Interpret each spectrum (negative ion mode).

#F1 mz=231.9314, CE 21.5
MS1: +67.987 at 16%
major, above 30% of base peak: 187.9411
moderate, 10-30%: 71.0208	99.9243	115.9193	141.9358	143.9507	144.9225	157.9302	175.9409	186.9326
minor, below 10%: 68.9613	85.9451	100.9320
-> Likely inorganic or metal-containing ion. RT 1288 s.

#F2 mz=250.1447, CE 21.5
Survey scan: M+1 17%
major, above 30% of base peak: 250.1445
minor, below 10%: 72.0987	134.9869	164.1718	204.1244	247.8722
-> Likely inorganic or metal-containing ion. This scan alone may not settle the call. RT 1290 s.

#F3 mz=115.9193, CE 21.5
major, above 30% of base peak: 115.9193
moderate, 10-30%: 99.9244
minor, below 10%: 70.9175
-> Likely inorganic or metal-containing ion. This scan alone may not settle the call. RT 1290 s.

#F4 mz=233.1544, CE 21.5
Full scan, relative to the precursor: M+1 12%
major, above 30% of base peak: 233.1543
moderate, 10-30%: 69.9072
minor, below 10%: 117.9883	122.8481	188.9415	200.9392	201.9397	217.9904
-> Likely inorganic or metal-containing ion. This scan alone may not settle the call. RT 1291 s.

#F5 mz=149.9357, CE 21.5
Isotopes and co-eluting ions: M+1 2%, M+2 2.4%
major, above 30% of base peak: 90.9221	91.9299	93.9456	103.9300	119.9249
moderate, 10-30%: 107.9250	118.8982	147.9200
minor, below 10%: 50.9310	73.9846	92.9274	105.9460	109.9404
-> Likely inorganic or metal-containing ion. RT 1292 s.

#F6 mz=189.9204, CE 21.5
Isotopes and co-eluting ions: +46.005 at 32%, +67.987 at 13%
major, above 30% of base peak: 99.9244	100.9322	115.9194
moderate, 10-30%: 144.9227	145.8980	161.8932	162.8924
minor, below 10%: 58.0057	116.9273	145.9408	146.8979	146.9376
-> Likely inorganic or metal-containing ion. RT 1292 s.

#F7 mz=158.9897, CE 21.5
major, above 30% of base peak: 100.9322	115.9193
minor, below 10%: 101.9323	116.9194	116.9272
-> Likely inorganic or metal-containing ion. The spectrum may be mixed. RT 1292 s.

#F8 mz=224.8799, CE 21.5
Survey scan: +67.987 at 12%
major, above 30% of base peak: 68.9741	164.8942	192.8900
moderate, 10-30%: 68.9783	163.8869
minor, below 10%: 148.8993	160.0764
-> Likely inorganic or metal-containing ion. RT 1292 s.

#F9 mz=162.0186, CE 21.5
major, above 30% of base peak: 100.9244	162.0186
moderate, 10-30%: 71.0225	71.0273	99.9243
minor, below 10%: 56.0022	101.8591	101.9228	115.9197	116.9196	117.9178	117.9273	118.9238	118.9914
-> Likely inorganic or metal-containing ion. The spectrum may be mixed. RT 1294 s.

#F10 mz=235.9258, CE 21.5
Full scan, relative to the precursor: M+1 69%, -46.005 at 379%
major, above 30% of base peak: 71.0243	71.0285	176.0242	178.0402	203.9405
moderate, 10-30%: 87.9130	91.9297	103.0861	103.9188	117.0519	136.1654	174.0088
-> Likely inorganic or metal-containing ion. This scan alone may not settle the call. RT 1294 s.

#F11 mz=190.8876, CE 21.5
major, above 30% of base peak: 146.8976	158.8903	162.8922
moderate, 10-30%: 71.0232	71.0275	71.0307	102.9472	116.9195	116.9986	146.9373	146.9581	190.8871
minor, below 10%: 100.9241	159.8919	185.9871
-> Likely inorganic or metal-containing ion. The spectrum may be mixed. RT 1296 s.

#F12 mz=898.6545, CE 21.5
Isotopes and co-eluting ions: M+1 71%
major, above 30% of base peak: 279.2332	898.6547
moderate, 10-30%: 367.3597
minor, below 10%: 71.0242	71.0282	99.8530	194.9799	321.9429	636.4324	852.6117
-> Likely formula C50H94NO10P ([M-H]-, ion C50H93NO10P-). Likely class: Glycerophospholipids. RT 1297 s.
Fragment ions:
  898.6547 precursor
  852.6117 C48H87NO9P- (loss of C2H6O)
  279.2332 C18H31O2-

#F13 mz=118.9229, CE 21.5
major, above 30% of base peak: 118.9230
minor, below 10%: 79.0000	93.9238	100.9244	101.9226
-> Likely inorganic or metal-containing ion. The spectrum may be mixed. RT 1297 s.

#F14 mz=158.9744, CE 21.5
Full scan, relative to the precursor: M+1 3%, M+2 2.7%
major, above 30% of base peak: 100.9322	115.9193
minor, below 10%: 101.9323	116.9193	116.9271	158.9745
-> Likely inorganic or metal-containing ion. RT 1299 s.

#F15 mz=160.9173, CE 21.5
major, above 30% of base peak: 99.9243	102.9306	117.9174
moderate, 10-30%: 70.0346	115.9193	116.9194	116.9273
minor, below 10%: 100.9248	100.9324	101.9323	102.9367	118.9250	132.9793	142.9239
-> Likely inorganic or metal-containing ion. The spectrum may be mixed. RT 1299 s.

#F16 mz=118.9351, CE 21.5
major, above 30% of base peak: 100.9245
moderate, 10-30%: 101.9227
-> Likely inorganic or metal-containing ion. This scan alone may not settle the call. The spectrum may be mixed. RT 1299 s.

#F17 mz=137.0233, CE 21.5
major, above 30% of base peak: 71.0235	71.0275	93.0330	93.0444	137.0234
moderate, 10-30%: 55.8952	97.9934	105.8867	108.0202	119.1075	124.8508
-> Losses from the precursor: CO2 to 93.0330. The spectrum may be mixed. RT 1299 s.

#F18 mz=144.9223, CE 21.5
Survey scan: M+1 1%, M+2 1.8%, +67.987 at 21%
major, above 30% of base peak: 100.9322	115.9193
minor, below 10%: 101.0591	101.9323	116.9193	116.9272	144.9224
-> Likely inorganic or metal-containing ion. RT 1299 s.

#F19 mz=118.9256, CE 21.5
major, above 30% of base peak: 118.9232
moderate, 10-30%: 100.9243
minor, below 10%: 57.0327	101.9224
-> Likely inorganic or metal-containing ion. This scan alone may not settle the call. The spectrum may be mixed. RT 1300 s.

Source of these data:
Organism or sample type: Solanum lycopersicum
Mass spectrometer: Thermo Q Exactive Plus Orbitrap
Study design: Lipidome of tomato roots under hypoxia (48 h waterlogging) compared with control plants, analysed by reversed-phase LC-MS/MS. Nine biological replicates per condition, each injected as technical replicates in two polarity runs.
Material: roots
Treatment: control (no waterlogging)
Strain: Moneymaker
Extract: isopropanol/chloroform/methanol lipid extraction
Method: C30 reversed phase, negative mode
Data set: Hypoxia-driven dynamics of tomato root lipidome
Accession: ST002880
